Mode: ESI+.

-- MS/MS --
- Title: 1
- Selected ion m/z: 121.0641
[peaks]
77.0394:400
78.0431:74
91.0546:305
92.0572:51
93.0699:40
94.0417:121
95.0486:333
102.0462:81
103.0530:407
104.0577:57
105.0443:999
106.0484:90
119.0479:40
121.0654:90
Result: Ion formula C8H9O+; adduct and structure open. (p = 1.00). Eluted at 0.3 min.
Assigned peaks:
  77.0394 = C6H5+ (loss of C2H4O)
  91.0546 = C7H7+ (loss of CH2O)
  93.0699 = C7H9+ (loss of CO)
  94.0417 = C6H6O+•
  95.0486 = C6H7O+ (loss of C2H2)
  103.0530 = C8H7+ (loss of H2O)
  121.0654 = precursor

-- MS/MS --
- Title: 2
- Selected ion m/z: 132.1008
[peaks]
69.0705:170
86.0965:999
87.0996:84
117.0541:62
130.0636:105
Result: Likely Isoleucine, CCC(C)C(N)C(=O)O or a close isomer (C6H13NO2, [M+H]+). Likely class: Carboxylic acids and derivatives. (p = 0.82). Eluted at 0.4 min.
Assigned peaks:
  69.0705 = C5H9+ (loss of CH5NO2)
  86.0965 = C5H12N+ (loss of CH2O2)
Chance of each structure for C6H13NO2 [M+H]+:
  Isoleucine, CCC(C)C(N)C(=O)O: 0.82
  other: 0.18

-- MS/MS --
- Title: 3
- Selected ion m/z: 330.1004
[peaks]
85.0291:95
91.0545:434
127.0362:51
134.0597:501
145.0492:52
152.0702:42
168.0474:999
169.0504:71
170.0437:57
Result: [M+H]+ of C14H19NO6S; best candidate, uncertain: Desulfobenzylglucosinolate, OCC1OC(SC(Cc2ccccc2)=NO)C(O)C(O)C1O. Likely class: Organooxygen compounds. (p = 0.54). Eluted at 0.7 min.
Assigned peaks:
  85.0291 = C4H5O2+
  91.0545 = C7H7+
  134.0597 = C8H8NO+ (loss of C6H12O5S)
  145.0492 = C6H9O4+ (loss of C8H11NO2S)
  152.0702 = C8H10NO2+ (loss of C6H10O4S)
  168.0474 = C8H10NOS+ (loss of C6H10O5)
  170.0437 = C7H8NO4+ (loss of C7H12O2S)
Chance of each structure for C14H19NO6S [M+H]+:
  Desulfobenzylglucosinolate, OCC1OC(SC(Cc2ccccc2)=NO)C(O)C(O)C1O: 0.54
  other: 0.46

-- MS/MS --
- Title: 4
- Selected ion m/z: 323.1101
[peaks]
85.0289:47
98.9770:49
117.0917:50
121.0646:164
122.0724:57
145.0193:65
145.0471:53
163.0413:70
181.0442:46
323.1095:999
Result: Likely Salidroside, OCC1OC(OCCc2ccc(O)cc2)C(O)C(O)C1O or a close isomer (C14H20O7, [M+Na]+). Another ion of the same compound would help confirm this. (p = 0.74). Eluted at 1.1 min.
Assigned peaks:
  85.0289 = C4H5O2+
  117.0917 = C6H13O2+
  121.0646 = C8H9O+
  122.0724 = C8H10O+•
  145.0471 = C4H10NaO4+ (loss of C10H10O3)
  323.1095 = precursor

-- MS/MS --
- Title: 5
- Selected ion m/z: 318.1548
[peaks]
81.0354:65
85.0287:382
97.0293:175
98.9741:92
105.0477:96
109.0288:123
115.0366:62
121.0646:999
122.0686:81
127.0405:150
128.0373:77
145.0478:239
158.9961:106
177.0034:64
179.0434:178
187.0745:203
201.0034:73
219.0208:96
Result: Tentative composition C14H24NO7+. Another ion of the same compound would help confirm this. (p = 0.75). Eluted at 1.2 min.
Assigned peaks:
  85.0287 = C4H5O2+
  97.0293 = C5H5O2+
  109.0288 = C6H5O2+
  121.0646 = C8H9O+ (loss of C6H15NO6)
  177.0034 = C5H5O7+ (loss of C9H19N)
  187.0745 = C12H11O2+ (loss of C2H13NO5)

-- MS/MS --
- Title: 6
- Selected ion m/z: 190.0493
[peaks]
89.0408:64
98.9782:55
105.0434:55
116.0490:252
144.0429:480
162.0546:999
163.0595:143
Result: [M+H]+ of C10H7NO3, probably Kynurenic acid, O=C(O)c1cc(=O)c2ccccc2[nH]1. Likely class: Quinolines and derivatives. (p = 0.79). Eluted at 1.3 min.
Assigned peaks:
  116.0490 = C8H6N+ (loss of C2H2O3)
  144.0429 = C9H6NO+ (loss of CH2O2)
  162.0546 = C9H8NO2+ (loss of CO)
Chance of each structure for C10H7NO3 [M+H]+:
  Kynurenic acid, O=C(O)c1cc(=O)c2ccccc2[nH]1: 0.79
  8-hydroxy-2-quinolinecarboxylic acid, O=C(O)c1ccc2cccc(O)c2n1: 0.05
  other: 0.16

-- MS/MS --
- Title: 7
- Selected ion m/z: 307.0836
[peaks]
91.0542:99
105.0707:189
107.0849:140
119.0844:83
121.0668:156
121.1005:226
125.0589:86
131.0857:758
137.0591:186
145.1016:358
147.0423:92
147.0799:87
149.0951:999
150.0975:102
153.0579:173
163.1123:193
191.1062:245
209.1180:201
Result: Likely formula C12H18O7S ([M+H]+, ion C12H19O7S+). (p = 0.89). Eluted at 2.6 min.
Assigned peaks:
  91.0542 = C7H7+
  105.0707 = C8H9+
  107.0849 = C8H11+ (loss of C4H8O7S)
  119.0844 = C9H11+ (loss of C3H8O7S)
  121.0668 = C5H13OS+ (loss of C7H6O6)
  121.1005 = C9H13+ (loss of C3H6O7S)
  125.0589 = C7H9O2+ (loss of C5H10O5S)
  131.0857 = C10H11+ (loss of C2H8O7S)
  137.0591 = C8H9O2+ (loss of C4H10O5S)
  145.1016 = C11H13+ (loss of CH6O7S)
  147.0799 = C10H11O+ (loss of C2H8O6S)
  149.0951 = C10H13O+ (loss of C2H6O6S)
  153.0579 = C5H13O3S+ (loss of C7H6O4)
  163.1123 = C11H15O+ (loss of CH4O6S)
  209.1180 = C12H17O3+ (loss of H2O4S)
Chance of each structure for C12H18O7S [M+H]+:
  Sulfo jasmonate, O=C(O)CC1CCC(=O)C1CC=CCCOS(=O)(=O)O: 0.30
  CC(C=CCC1C(=O)CCC1CC(=O)O)OS(=O)(=O)O: 0.13
  other: 0.57

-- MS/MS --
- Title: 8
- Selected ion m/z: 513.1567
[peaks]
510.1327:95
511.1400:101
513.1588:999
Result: Ion formula C21H30NaO13+; adduct and structure open. Another ion of the same compound would help confirm this. Eluted at 2.8 min.

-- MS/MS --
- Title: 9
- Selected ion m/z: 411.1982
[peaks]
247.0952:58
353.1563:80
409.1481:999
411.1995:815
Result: Likely formula C19H32O8 ([M+Na]+, ion C19H32NaO8+). Eluted at 2.9 min.

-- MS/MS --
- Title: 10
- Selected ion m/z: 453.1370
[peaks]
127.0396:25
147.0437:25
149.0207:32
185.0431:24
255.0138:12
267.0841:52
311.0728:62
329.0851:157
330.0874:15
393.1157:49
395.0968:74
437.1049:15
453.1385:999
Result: Likely formula C19H26O11 ([M+Na]+, ion C19H26NaO11+). Likely class: Saccharolipids. (p = 0.78). Eluted at 3.0 min.
Assigned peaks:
  127.0396 = C6H7O3+
  147.0437 = C9H7O2+
  149.0207 = C6H6NaO3+
  185.0431 = C8H9O5+
  255.0138 = C10H7O8+ (loss of C9H19NaO3)
  311.0728 = C12H16NaO8+ (loss of C7H10O3)
  437.1049 = C18H22NaO11+ (loss of CH4)
  453.1385 = precursor
Chance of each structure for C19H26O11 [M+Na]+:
  COc1ccccc1OC1OC(COC(=O)CC(C)(O)CC(=O)O)C(O)C(O)C1O (in silico): 0.11
  COc1ccc(OC2OC(COC(=O)CC(C)(O)CC(=O)O)C(O)C(O)C2O)cc1 (in silico): 0.05
  other: 0.84

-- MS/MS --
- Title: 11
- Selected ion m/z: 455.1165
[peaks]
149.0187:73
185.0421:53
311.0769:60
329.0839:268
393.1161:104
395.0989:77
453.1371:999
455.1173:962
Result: Ion formula C18H24NaO12+; adduct and structure open. Eluted at 3.1 min.

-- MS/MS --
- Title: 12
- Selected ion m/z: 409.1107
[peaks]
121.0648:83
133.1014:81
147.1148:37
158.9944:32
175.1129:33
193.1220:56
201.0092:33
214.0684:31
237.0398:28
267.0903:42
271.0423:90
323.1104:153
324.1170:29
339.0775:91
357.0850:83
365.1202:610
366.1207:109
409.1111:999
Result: Likely formula C17H22O10 ([M+Na]+, ion C17H22NaO10+). (p = 0.78). Eluted at 3.1 min.
Assigned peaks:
  121.0648 = C8H9O+
  133.1014 = C10H13+
  193.1220 = C12H17O2+
  237.0398 = C11H9O6+ (loss of C6H13NaO4)
  323.1104 = C14H20NaO7+ (loss of C3H2O3)
  365.1202 = C16H22NaO8+ (loss of CO2)
  409.1111 = precursor

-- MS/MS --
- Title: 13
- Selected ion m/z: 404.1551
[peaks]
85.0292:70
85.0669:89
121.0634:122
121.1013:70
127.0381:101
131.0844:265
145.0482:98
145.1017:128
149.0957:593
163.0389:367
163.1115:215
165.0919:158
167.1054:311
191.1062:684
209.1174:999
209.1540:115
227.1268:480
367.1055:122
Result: Likely formula C17H22O10 ([M+NH4]+, ion C17H26NO10+). This scan alone may not settle the call. (p = 0.78). Eluted at 3.1 min.
Assigned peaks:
  85.0292 = C4H5O2+
  121.0634 = C8H9O+
  121.1013 = C9H13+
  127.0381 = C6H7O3+
  131.0844 = C10H11+
  145.0482 = C6H9O4+
  145.1017 = C11H13+
  149.0957 = C10H13O+
  163.0389 = C9H7O3+
  163.1115 = C11H15O+
  167.1054 = C10H15O2+
  191.1062 = C12H15O2+
  209.1174 = C12H17O3+ (loss of C5H9NO7)
  209.1540 = C13H21O2+ (loss of C4H5NO8)
  227.1268 = C12H19O4+ (loss of C5H7NO6)
Chance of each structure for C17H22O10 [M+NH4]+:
  Sinapic acid O-glucoside, COc1cc(C=CC(=O)O)cc(OC)c1OC1OC(CO)C(O)C(O)C1O: 0.31
  Sinapoylhexoside, COc1cc(C=CC(=O)OC2OC(CO)C(O)C(O)C2O)cc(OC)c1O: 0.28
  other: 0.41

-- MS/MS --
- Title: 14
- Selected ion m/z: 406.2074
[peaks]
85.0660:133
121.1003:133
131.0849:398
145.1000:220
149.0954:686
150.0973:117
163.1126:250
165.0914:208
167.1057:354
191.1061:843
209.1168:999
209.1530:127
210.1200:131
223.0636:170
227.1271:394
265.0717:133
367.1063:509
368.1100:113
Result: Likely 12:4+3O fatty acyl hexoside, O=C(O)CC1CCC(=O)C1CC=CCCOC1OC(CO)C(O)C(O)C1O or a close isomer (C18H28O9, [M+NH4]+). Likely class: Fatty Acyls. (p = 0.71). Eluted at 3.2 min.
Assigned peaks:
  121.1003 = C9H13+
  131.0849 = C10H11+
  145.1000 = C11H13+
  149.0954 = C10H13O+
  165.0914 = C10H13O2+
  167.1057 = C10H15O2+
  191.1061 = C12H15O2+
  209.1168 = C12H17O3+ (loss of C6H15NO6)
  209.1530 = C13H21O2+ (loss of C5H11NO7)
  223.0636 = C14H9NO2+•
  227.1271 = C12H19O4+ (loss of C6H13NO5)
Chance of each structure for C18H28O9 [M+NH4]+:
  12:4+3O fatty acyl hexoside, O=C(O)CC1CCC(=O)C1CC=CCCOC1OC(CO)C(O)C(O)C1O: 0.11
  CC=CC(CC1C(=O)CCC1CC(=O)O)OC1OC(CO)C(O)C(O)C1O: 0.06
  beta-Glucopyranosyl-11-hydroxyjasmonic acid, CC(C=CCC1C(=O)CCC1CC(=O)O)OC1OC(CO)C(O)C(O)C1O: 0.04
  O=C(O)CC1CCC(=O)C1CC=CCCOC1C(CO)OC(O)C(O)C1O: 0.03
  other: 0.76

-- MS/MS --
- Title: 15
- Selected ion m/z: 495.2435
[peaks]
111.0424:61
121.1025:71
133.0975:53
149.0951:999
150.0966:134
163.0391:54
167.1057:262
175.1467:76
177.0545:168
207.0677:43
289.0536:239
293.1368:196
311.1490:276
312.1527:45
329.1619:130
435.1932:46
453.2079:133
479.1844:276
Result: Ion formula C22H39O12+; adduct and structure open. This scan alone may not settle the call. (p = 0.93). Eluted at 3.4 min.
Assigned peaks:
  149.0951 = C10H13O+
  163.0391 = C9H7O3+
  167.1057 = C10H15O2+
  175.1467 = C13H19+
  177.0545 = C10H9O3+

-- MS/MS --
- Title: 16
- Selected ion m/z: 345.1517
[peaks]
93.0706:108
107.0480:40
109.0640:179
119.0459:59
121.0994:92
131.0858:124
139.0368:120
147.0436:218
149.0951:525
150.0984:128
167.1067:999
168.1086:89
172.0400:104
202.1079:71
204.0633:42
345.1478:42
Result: Small ions: 131.0858 C10H11+, 93.0706 C7H9+. Eluted at 3.4 min.

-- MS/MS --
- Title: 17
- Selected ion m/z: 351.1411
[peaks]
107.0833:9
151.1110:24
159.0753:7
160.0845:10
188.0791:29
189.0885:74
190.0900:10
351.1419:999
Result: Tentative composition C16H24NaO7+. (p = 0.71). Eluted at 3.5 min.
Assigned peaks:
  151.1110 = C10H15O+
  188.0791 = C10H13NaO2+•
  189.0885 = C10H14NaO2+ (loss of C6H10O5)
  351.1419 = precursor
Chance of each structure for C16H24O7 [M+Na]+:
  CC=CCC1=C(C)CC(OC2OC(CO)C(O)C(O)C2O)C1=O: 0.12
  other: 0.88

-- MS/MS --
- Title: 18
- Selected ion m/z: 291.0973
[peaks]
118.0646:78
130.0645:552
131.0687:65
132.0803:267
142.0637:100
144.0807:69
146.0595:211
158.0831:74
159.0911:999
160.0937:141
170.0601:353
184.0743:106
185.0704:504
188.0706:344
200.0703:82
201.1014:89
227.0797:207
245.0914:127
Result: [M+H]+ of C14H14N2O5; best candidate, uncertain: Malonyltryptophan, O=C(O)CC(=O)NC(Cc1c[nH]c2ccccc12)C(=O)O. Likely class: Carboxylic acids and derivatives. (p = 0.67). Eluted at 3.5 min.
Assigned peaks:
  118.0646 = C8H8N+ (loss of C6H7NO5)
  130.0645 = C9H8N+ (loss of C5H7NO5)
  132.0803 = C9H10N+ (loss of C5H5NO5)
  142.0637 = C10H8N+ (loss of C4H7NO5)
  144.0807 = C10H10N+ (loss of C4H5NO5)
  146.0595 = C9H8NO+ (loss of C5H7NO4)
  159.0911 = C10H11N2+ (loss of C4H4O5)
  170.0601 = C11H8NO+ (loss of C3H7NO4)
  184.0743 = C12H10NO+ (loss of C2H5NO4)
  185.0704 = C11H9N2O+ (loss of C3H6O4)
  188.0706 = C11H10NO2+ (loss of C3H5NO3)
  200.0703 = C12H10NO2+ (loss of C2H5NO3)
  201.1014 = C12H13N2O+ (loss of C2H2O4)
  227.0797 = C13H11N2O2+ (loss of CH2O2 + H2O)
  245.0914 = C13H13N2O3+ (loss of CH2O2)
Chance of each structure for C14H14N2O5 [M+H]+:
  Malonyltryptophan, O=C(O)CC(=O)NC(Cc1c[nH]c2ccccc12)C(=O)O: 0.67
  other: 0.33

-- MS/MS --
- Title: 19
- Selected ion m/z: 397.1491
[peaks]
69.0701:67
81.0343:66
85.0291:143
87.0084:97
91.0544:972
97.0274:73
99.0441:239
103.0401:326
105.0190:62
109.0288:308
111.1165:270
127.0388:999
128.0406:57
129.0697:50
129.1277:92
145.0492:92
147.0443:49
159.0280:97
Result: Ion formula C19H25O9+; adduct and structure open. (p = 0.99). Eluted at 3.8 min.
Assigned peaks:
  69.0701 = C5H9+
  81.0343 = C5H5O+
  85.0291 = C4H5O2+
  87.0084 = C3H3O3+
  91.0544 = C7H7+
  97.0274 = C5H5O2+
  99.0441 = C5H7O2+
  105.0190 = C3H5O4+
  109.0288 = C6H5O2+
  111.1165 = C8H15+
  127.0388 = C6H7O3+
  129.0697 = C10H9+
  129.1277 = C8H17O+
  145.0492 = C6H9O4+
  147.0443 = C9H7O2+
  159.0280 = C6H7O5+
Chance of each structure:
  CC(O)(CC(=O)O)CC(=O)OCC1OC(OCc2ccccc2)C(O)C(O)C1O as [M+H-H2O]+: 0.30
  CC(=O)OCC1OC(OCc2ccccc2)C(O)C(OC(C)=O)C1OC(C)=O as [M+H]+: 0.12
  other: 0.58

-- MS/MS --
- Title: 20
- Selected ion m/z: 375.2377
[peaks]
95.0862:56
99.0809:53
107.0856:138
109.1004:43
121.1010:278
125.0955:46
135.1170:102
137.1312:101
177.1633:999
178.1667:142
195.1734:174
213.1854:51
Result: [M+H]+ of C19H34O7; a weak lead is Tsangane L 3-glucoside, CC1=C(CCC(C)O)C(C)(C)CC(OC2OC(CO)C(O)C(O)C2O)C1 or something close to it. Likely class: Prenol lipids. (p = 0.65). Eluted at 3.9 min.
Assigned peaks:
  95.0862 = C7H11+
  99.0809 = C6H11O+
  107.0856 = C8H11+
  109.1004 = C8H13+
  121.1010 = C9H13+
  125.0955 = C8H13O+
  135.1170 = C10H15+
  137.1312 = C10H17+
  177.1633 = C13H21+ (loss of C6H14O7)
  195.1734 = C13H23O+ (loss of C6H12O6)
  213.1854 = C13H25O2+ (loss of C6H10O5)
Chance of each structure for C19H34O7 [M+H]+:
  Tsangane L 3-glucoside, CC1=C(CCC(C)O)C(C)(C)CC(OC2OC(CO)C(O)C(O)C2O)C1: 0.34
  CC1=C(CCC(C)OC2OC(CO)C(O)C(O)C2O)C(C)(C)CC(O)C1: 0.12
  other: 0.54

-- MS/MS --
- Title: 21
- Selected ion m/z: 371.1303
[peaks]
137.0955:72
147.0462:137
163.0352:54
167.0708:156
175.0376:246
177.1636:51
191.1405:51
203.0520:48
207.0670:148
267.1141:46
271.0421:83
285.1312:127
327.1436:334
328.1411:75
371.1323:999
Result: Likely formula C15H24O9 ([M+Na]+, ion C15H24NaO9+). This scan alone may not settle the call. (p = 0.89). Eluted at 4.0 min.
Assigned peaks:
  137.0955 = C9H13O+
  163.0352 = C7H8NaO3+
  167.0708 = C9H11O3+
  175.0376 = C10H7O3+ (loss of C5H17NaO6)
  191.1405 = C11H20NaO+ (loss of C4H4O8)
  203.0520 = C6H12NaO6+ (loss of C9H12O3)
  271.0421 = C9H12NaO8+ (loss of C6H12O)
  285.1312 = C12H22NaO6+ (loss of C3H2O3)
  371.1323 = precursor
Chance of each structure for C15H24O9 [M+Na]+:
  CCC=CCCOC1OC(COC(=O)CC(=O)O)C(O)C(O)C1O: 0.37
  other: 0.63

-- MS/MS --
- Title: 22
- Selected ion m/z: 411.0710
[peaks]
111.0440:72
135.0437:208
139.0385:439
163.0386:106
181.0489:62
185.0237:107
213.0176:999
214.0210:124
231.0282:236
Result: Tentative composition C21H15O9+. (p = 0.59). Eluted at 4.0 min.
Assigned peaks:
  111.0440 = C6H7O2+
  135.0437 = C8H7O2+
  139.0385 = C7H7O3+
  163.0386 = C9H7O3+
  181.0489 = C9H9O4+
  231.0282 = C12H7O5+ (loss of C9H8O4)

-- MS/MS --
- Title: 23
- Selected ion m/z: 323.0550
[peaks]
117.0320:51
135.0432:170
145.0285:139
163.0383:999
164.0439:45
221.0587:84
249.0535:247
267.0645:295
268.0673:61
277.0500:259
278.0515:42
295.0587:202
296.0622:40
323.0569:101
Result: Likely formula C18H10O6 ([M+H]+, ion C18H11O6+). Eluted at 4.0 min.

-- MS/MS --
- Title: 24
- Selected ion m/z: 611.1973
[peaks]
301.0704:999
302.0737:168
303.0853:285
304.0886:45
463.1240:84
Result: Likely Hesperidin, COc1ccc(C2CC(=O)c3c(O)cc(OC4OC(COC5OC(C)C(O)C(O)C5O)C(O)C(O)C4O)cc3O2)cc1O or a close isomer (C28H34O15, [M+H]+). Likely class: Flavonoids. (p = 0.88). Eluted at 4.1 min.
Assigned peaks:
  301.0704 = C16H13O6+
  303.0853 = C16H15O6+
  463.1240 = C22H23O11+ (loss of C6H12O4)
Chance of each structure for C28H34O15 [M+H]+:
  Hesperidin, COc1ccc(C2CC(=O)c3c(O)cc(OC4OC(COC5OC(C)C(O)C(O)C5O)C(O)C(O)C4O)cc3O2)cc1O: 0.39
  Neohesperidin, COc1ccc(C2CC(=O)c3c(O)cc(OC4OC(CO)C(O)C(O)C4OC4OC(C)C(O)C(O)C4O)cc3O2)cc1O: 0.11
  other: 0.50

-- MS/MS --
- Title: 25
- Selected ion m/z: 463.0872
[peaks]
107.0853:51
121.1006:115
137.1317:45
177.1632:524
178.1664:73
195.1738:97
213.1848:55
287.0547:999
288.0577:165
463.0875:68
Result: Likely Luteolin 7-glucuronide, O=C(O)C1OC(Oc2cc(O)c3c(=O)cc(-c4ccc(O)c(O)c4)oc3c2)C(O)C(O)C1O or a close isomer (C21H18O12, [M+H]+). Likely class: Flavonoids. (p = 0.76). Eluted at 4.2 min.
Assigned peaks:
  107.0853 = C8H11+
  121.1006 = C9H13+
  287.0547 = C15H11O6+ (loss of C6H8O6)
  463.0875 = precursor
Chance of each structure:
  Scutellarein-7-glucuronide, O=C(O)C1OC(Oc2cc3oc(-c4ccc(O)cc4)cc(=O)c3c(O)c2O)C(O)C(O)C1O as [M+H]+: 0.30
  O=C(O)C1OC(Oc2cc3c(O)cc(O)cc3[o+]c2-c2ccc(O)c(O)c2)C(O)C(O)C1O as [M]+: 0.04
  Luteolin 7-glucuronide, O=C(O)C1OC(Oc2cc(O)c3c(=O)cc(-c4ccc(O)c(O)c4)oc3c2)C(O)C(O)C1O as [M+H]+: 0.04
  Isoscutellarein 8-o-glucuronide, O=C(O)C1OC(Oc2c(O)cc(O)c3c(=O)cc(-c4ccc(O)cc4)oc23)C(O)C(O)C1O as [M+H]+: 0.03
  other: 0.59

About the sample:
Source given for the study: food metagenome
Mass spectrometer: maXis
Study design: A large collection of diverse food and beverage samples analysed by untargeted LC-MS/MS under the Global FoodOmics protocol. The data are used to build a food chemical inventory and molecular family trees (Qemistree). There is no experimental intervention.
Method: dilution 1x
Material: Garden mint (chocolate)
Dataset: GFOP - subsets - Qemistree
Keywords: food, global foodomics
